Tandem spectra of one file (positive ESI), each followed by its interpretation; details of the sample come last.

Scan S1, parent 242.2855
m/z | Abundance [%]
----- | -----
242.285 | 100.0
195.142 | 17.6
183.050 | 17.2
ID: Ion formula probably C16H36N+. A better scan would help confirm this. Retention 6.9 min.

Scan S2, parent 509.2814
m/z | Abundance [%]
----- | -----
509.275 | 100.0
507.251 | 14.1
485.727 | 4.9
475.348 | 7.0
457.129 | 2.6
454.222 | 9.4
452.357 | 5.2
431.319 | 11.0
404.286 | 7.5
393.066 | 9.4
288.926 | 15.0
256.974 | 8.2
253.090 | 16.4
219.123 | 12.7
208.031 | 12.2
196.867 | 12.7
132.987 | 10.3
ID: Ion formula probably C29H43NaO4P+. Another ion of the same compound would help confirm this. Retention 6.9 min.

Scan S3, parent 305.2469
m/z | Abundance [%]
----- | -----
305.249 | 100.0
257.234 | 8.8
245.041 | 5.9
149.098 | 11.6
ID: Ion formula probably C20H33O2+. Retention 6.9 min.

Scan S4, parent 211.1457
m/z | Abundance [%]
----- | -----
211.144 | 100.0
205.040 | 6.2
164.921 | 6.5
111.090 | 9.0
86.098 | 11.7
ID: Ion C11H19N2O2+, likely [M+H]+ of C11H18N2O2; structure open. A better scan would help confirm this. Confidence 0.73. Retention 7.0 min.
Candidates for C11H18N2O2 [M+H]+, with the chance of each: Cyclo(proline-leucine), CC(C)CC1NC(=O)C2CCCN2C1=O, p=0.33; CCCCC1NC(=O)C2CCCN2C1=O, p=0.08; something else, p=0.59

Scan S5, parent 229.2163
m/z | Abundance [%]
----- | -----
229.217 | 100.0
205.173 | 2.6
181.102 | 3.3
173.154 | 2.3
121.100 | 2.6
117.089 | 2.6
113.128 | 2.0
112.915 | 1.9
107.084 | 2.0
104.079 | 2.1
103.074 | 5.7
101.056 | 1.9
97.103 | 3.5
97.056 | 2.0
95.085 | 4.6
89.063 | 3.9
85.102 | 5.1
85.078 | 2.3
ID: Ion formula probably C14H29O2+. Retention 7.0 min.

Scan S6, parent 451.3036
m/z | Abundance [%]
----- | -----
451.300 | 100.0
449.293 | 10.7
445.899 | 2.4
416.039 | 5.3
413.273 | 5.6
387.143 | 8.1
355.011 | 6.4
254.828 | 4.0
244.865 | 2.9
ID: Ion formula probably C24H44NaO6+. Another ion of the same compound would help confirm this. Retention 7.0 min.

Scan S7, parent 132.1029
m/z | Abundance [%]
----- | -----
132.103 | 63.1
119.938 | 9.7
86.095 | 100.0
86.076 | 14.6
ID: Ion formula probably C6H14NO2+. Confidence 0.54. Retention 7.1 min.
Candidates for C6H13NO2 [M+H]+, with the chance of each: Isoleucine, CCC(C)C(N)C(=O)O, p=0.30; something else, p=0.70

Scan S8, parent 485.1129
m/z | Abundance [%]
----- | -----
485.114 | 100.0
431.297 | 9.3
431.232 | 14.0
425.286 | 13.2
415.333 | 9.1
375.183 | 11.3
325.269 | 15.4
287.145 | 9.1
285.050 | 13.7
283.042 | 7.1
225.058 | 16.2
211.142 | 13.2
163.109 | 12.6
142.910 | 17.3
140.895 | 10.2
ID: Ion formula probably C23H21F3N2NaO3S+. Another ion of the same compound would help confirm this. Retention 7.1 min.

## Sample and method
Organism or sample type: Staphylococcus epidermidis
MS platform: maXis
Medium: Tryptic Soy Broth
Extract: methanol
Material: bacterial culture supernatant extract
Setting: healthy human skin isolate
Data set: Staphylococcus healthy skin isolates
